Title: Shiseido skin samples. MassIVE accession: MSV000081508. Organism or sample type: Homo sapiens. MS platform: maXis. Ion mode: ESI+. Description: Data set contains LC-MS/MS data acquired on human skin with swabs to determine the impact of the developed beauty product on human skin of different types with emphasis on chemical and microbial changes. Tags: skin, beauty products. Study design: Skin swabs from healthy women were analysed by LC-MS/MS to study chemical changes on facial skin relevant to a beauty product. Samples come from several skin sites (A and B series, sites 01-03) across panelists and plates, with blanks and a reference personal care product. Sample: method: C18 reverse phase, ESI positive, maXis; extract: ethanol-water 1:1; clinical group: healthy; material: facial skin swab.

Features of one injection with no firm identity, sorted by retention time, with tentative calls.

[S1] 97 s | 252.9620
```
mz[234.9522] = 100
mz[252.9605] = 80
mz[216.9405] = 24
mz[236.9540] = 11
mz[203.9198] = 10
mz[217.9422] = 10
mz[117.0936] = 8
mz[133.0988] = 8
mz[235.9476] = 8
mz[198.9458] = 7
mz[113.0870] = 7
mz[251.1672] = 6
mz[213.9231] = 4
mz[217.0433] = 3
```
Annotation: Likely inorganic or metal-containing ion. Confidence 0.80.

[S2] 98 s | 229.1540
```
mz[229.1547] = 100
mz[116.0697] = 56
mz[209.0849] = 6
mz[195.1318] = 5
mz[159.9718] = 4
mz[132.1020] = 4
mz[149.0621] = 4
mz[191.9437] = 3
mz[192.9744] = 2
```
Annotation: Likely formula C11H20N2O3 ([M+H]+, ion C11H21N2O3+). Likely class: Carboxylic acids and derivatives. A better scan would help confirm this. Confidence 0.86.
Candidates for C11H20N2O3 [M+H]+, with the chance of each: Leucylproline, CC(C)CC(N)C(=O)N1CCCC1C(=O)O 22% | H-Ile-Pro-OH, CCC(C)C(N)C(=O)N1CCCC1C(=O)O 9% | other 69%
Peak assignments: 116.0697 C5H10NO2+ (C6H11NO lost) | 132.1020 C6H14NO2+ (C5H7NO lost) | 229.1547 C11H21N2O3+ precursor

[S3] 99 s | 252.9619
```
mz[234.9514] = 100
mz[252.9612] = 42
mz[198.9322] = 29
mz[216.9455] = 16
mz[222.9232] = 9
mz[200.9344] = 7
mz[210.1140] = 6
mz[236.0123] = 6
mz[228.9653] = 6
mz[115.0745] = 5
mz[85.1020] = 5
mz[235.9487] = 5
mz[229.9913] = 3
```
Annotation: Likely inorganic or metal-containing ion. Confidence 0.80.

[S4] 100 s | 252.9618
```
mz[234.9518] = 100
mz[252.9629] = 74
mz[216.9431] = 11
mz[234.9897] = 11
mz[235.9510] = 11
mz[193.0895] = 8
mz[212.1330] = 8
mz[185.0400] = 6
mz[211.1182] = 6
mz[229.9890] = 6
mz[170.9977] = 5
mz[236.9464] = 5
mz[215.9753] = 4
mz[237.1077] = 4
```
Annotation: Likely inorganic or metal-containing ion. Confidence 0.80.

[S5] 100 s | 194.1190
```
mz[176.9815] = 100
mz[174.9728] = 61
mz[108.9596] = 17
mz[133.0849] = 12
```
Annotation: Best ion formula, uncertain: C11H16NO2+. A better scan would help confirm this. Some main peaks are unassigned, so the spectrum may be mixed.

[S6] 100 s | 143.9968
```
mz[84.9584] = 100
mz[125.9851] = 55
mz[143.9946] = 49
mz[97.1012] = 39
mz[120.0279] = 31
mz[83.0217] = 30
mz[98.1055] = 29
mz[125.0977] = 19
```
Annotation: Reads as calcium adduct ion (CaC3H6NO3+). A better scan would help confirm this. Confidence 0.69.

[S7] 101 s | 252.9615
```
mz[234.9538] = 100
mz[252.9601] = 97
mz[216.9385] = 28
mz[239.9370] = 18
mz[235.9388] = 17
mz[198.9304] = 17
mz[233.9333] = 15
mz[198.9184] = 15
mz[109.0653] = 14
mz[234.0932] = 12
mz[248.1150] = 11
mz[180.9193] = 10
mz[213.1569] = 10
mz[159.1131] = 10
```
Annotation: Likely inorganic or metal-containing ion. A better scan would help confirm this. Confidence 0.78.

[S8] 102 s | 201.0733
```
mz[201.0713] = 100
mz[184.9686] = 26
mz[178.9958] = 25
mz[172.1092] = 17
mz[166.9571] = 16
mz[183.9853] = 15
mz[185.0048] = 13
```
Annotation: Likely inorganic or metal-containing ion. A better scan would help confirm this. Confidence 0.72.

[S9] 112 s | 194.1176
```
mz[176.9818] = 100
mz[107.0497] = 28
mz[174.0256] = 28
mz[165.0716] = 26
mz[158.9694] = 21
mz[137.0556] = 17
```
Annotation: Ion formula C11H16NO2+; adduct and structure open. A better scan would help confirm this. Some main peaks are unassigned, so the spectrum may be mixed.

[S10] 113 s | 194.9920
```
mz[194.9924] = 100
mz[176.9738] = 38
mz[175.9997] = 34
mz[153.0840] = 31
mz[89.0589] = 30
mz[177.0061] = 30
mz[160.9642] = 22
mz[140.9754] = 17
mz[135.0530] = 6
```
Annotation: Ion formula C6H4NaO6+; adduct and structure open. A better scan would help confirm this.

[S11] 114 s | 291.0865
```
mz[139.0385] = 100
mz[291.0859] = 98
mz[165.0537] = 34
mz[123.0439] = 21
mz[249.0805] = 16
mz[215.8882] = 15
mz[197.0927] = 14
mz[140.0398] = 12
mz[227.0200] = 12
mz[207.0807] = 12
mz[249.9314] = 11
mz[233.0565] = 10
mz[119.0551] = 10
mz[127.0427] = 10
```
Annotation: Likely formula C15H14O6 ([M+H]+, ion C15H15O6+). Likely class: Flavonoids. Confidence 0.87.
Candidates for C15H14O6 [M+H]+, with the chance of each: epicatechin, Oc1cc(O)c2c(c1)OC(c1ccc(O)c(O)c1)C(O)C2 29% | Robinetinidol, Oc1ccc2c(c1)OC(c1cc(O)c(O)c(O)c1)C(O)C2 4% | other 67%
Peak assignments: 123.0439 C7H7O2+ (C8H8O4 lost) | 139.0385 C7H7O3+ (C8H8O3 lost) | 165.0537 C9H9O3+ (C6H6O3 lost) | 291.0859 C15H15O6+ precursor

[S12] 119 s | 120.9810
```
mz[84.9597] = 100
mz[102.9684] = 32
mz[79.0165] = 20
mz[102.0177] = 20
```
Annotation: Likely inorganic or metal-containing ion. A better scan would help confirm this. Confidence 0.76.

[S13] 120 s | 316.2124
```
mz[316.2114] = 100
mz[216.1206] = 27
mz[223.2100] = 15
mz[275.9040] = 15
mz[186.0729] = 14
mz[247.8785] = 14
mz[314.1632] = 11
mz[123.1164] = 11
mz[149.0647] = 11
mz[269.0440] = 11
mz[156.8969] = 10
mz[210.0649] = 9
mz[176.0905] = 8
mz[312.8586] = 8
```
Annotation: Best ion formula, uncertain: C16H30NO5+. Some main peaks are unassigned, so the spectrum may be mixed.

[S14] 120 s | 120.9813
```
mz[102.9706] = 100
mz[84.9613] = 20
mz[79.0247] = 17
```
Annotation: Likely inorganic or metal-containing ion. A better scan would help confirm this. Confidence 0.77.

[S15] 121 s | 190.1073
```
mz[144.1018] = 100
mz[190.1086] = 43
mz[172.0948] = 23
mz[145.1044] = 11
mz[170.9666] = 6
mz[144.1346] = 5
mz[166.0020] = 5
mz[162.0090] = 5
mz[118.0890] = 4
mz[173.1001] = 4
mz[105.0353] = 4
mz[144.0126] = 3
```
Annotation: Ion formula C8H16NO4+; adduct and structure open. Likely class: Carboxylic acids and derivatives. A better scan would help confirm this. Confidence 0.98.
Peak assignments: 144.1018 C7H14NO2+ (CH2O2 lost) | 190.1086 C8H16NO4+ precursor

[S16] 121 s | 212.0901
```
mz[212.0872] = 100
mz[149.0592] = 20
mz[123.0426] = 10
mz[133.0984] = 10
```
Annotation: Likely formula C8H15NO4 ([M+Na]+, ion C8H15NNaO4+). Another ion of the same compound would help confirm this. Confidence 0.81.
Peak assignments: 149.0592 C7H10NaO2+ (CH5NO2 lost) | 212.0872 C8H15NNaO4+ precursor

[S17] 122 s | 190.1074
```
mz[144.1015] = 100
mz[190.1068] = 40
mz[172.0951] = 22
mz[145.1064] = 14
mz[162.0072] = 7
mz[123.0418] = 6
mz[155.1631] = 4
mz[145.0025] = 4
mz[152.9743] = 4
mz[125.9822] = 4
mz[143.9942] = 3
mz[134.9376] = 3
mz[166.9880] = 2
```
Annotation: Ion formula C8H16NO4+; adduct and structure open. Likely class: Carboxylic acids and derivatives. A better scan would help confirm this. Confidence 0.98.
Peak assignments: 144.1015 C7H14NO2+ (CH2O2 lost) | 172.0951 C8H14NO3+ (H2O lost) | 190.1068 C8H16NO4+ precursor

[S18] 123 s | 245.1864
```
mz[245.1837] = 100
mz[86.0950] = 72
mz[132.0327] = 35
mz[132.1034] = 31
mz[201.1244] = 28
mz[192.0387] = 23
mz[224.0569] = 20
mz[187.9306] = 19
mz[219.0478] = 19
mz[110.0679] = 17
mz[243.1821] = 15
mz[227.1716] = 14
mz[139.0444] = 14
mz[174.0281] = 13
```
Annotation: Best ion formula, uncertain: C12H25N2O3+.

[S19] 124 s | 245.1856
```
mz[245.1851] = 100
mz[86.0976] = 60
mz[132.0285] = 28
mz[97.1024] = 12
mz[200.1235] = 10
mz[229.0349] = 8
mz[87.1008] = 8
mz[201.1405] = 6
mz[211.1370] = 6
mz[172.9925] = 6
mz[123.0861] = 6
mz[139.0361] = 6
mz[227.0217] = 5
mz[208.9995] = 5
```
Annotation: Likely formula C12H24N2O3 ([M+H]+, ion C12H25N2O3+). Likely class: Carboxylic acids and derivatives. A better scan would help confirm this. Confidence 0.91.
Candidates for C12H24N2O3 [M+H]+, with the chance of each: Leucylleucine, CC(C)CC(N)C(=O)NC(CC(C)C)C(=O)O 34% | H-Leu-Ile-OH, CCC(C)C(NC(=O)C(N)CC(C)C)C(=O)O 7% | H-Ile-Leu-OH, CCC(C)C(N)C(=O)NC(CC(C)C)C(=O)O 3% | other 56%
Peak assignments: 86.0976 C5H12N+ (C7H13NO3 lost) | 97.1024 C7H13+ (C5H12N2O3 lost) | 245.1851 C12H25N2O3+ precursor

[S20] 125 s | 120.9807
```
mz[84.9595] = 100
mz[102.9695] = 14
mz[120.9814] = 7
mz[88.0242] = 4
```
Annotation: Likely inorganic or metal-containing ion. A better scan would help confirm this. Confidence 0.76.

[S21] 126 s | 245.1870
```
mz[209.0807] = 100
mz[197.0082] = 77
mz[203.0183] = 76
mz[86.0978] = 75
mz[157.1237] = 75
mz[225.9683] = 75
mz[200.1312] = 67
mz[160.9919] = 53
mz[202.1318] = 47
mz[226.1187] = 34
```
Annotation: Ion formula C12H25N2O3+; adduct and structure open. A better scan would help confirm this.

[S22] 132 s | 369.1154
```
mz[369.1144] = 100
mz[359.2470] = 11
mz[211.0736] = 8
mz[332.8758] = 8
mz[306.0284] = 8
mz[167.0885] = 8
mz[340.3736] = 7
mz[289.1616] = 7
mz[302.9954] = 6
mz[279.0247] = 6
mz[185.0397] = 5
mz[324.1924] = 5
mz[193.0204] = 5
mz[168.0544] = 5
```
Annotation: Best ion formula, uncertain: C15H22NaO9+. Another ion of the same compound would help confirm this.

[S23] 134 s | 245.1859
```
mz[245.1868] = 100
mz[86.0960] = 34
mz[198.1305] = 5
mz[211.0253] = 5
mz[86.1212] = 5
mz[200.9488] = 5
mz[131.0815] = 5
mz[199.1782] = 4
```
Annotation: Likely formula C12H24N2O3 ([M+H]+, ion C12H25N2O3+). Likely class: Carboxylic acids and derivatives. Confidence 0.85.
Candidates for C12H24N2O3 [M+H]+, with the chance of each: Leucylleucine, CC(C)CC(N)C(=O)NC(CC(C)C)C(=O)O 35% | H-Leu-Ile-OH, CCC(C)C(NC(=O)C(N)CC(C)C)C(=O)O 5% | 2-(2-aminohexanoylamino)-4-methylpentanoic acid, CCCCC(N)C(=O)NC(CC(C)C)C(=O)O 3% | other 57%
Peak assignments: 86.0960 C5H12N+ (C7H13NO3 lost) | 131.0815 C5H11N2O2+ (C7H14O lost) | 245.1868 C12H25N2O3+ precursor

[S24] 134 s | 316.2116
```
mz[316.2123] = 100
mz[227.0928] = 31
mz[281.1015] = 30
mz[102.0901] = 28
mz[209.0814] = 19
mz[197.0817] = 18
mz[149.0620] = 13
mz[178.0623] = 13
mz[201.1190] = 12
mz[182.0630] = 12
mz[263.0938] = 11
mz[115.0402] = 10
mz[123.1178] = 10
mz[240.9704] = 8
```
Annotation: Ion formula C16H30NO5+; adduct and structure open. A better scan would help confirm this. Some main peaks are unassigned, so the spectrum may be mixed.

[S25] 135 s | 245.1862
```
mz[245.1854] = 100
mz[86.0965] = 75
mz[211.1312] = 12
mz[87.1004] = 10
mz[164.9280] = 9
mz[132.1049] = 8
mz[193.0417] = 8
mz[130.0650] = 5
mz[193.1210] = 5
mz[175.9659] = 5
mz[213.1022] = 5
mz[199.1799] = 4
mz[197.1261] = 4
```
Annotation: Likely formula C12H24N2O3 ([M+H]+, ion C12H25N2O3+). Likely class: Carboxylic acids and derivatives. A better scan would help confirm this. Confidence 0.87.
Candidates for C12H24N2O3 [M+H]+, with the chance of each: Leucylleucine, CC(C)CC(N)C(=O)NC(CC(C)C)C(=O)O 32% | H-Leu-Ile-OH, CCC(C)C(NC(=O)C(N)CC(C)C)C(=O)O 7% | H-Ile-Leu-OH, CCC(C)C(N)C(=O)NC(CC(C)C)C(=O)O 4% | other 57%
Peak assignments: 86.0965 C5H12N+ (C7H13NO3 lost) | 130.0650 C9H8N+ (C3H17NO3 lost) | 199.1799 C11H23N2O+ (CH2O2 lost) | 245.1854 C12H25N2O3+ precursor

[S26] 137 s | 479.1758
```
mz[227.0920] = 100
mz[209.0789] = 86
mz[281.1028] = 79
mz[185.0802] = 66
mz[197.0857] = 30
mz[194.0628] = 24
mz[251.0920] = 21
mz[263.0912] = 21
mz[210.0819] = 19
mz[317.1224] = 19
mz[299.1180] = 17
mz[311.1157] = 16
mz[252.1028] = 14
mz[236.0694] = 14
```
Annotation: Likely Kelampayoside A, COc1cc(OC2OC(COC3OCC(O)(CO)C3O)C(O)C(O)C2O)cc(OC)c1OC or a close isomer (C20H30O13, [M+H]+). Likely class: Organooxygen compounds. Confidence 0.82.
Candidates for C20H30O13 [M+H]+, with the chance of each: Kelampayoside A, COc1cc(OC2OC(COC3OCC(O)(CO)C3O)C(O)C(O)C2O)cc(OC)c1OC 23% | COc1cc(OC2OC(COC3OCC(O)C(O)C3O)C(O)C(O)C2O)cc(OC)c1OC 3% | other 74%
Peak assignments: 185.0802 C9H13O4+ | 209.0789 C11H13O4+ | 227.0920 C11H15O5+ | 251.0920 C13H15O5+ | 263.0912 C14H15O5+ | 281.1028 C14H17O6+ (C6H14O7 lost) | 311.1157 C15H19O7+ (C5H12O6 lost) | 317.1224 C14H21O8+ (C6H10O5 lost)

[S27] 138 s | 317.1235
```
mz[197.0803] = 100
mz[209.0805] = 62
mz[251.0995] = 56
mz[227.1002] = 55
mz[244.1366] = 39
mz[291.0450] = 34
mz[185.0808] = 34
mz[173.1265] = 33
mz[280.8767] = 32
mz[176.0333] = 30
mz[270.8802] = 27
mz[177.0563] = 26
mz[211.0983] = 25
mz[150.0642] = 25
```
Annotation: Ion formula C14H21O8+; adduct and structure open. May be an in-source fragment. Some main peaks are unassigned, so the spectrum may be mixed.

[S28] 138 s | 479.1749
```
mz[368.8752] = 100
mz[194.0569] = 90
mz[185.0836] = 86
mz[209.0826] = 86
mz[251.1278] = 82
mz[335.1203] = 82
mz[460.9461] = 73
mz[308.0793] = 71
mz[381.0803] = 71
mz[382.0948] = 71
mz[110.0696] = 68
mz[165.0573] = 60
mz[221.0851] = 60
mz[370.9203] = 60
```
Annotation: Ion formula C20H31O13+; adduct and structure open. A better scan would help confirm this. Some main peaks are unassigned, so the spectrum may be mixed.

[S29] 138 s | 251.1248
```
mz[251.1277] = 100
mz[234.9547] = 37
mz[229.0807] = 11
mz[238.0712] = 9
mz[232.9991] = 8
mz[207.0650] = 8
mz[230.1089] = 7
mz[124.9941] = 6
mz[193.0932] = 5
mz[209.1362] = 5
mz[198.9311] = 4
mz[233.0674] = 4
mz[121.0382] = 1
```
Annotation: Best ion formula, uncertain: C12H20NaO4+. A better scan would help confirm this.
